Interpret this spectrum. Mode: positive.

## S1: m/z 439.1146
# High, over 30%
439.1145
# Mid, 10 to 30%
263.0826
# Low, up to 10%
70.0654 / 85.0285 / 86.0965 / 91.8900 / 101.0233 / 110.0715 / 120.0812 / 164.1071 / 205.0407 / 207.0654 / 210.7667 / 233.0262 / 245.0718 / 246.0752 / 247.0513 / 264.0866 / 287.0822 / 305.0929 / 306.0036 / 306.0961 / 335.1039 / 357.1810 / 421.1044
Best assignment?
Tentative composition C17H24N2NaO8S+. Estimated probability 0.67. It comes off at 2.4 min.
Annotated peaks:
  70.0654 C4H8N+
  245.0718 C11H14N2NaOS+
  263.0826 C11H16N2NaO2S+
  305.0929 C13H18N2NaO3S+
  335.1039 C14H20N2NaO4S+
  421.1044 C17H22N2NaO7S+
  439.1145 C17H24N2NaO8S+ (precursor)

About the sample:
Source: Homo sapiens
MS platform: Q Exactive
Study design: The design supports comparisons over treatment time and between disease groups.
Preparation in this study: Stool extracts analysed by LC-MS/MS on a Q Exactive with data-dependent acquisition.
Material: feces
Clinical group: Crohn's disease
Time: week 2
Project: Untargeted Metabolomics Samples UCSD
Tags: untargeted metabolomics, LCMS
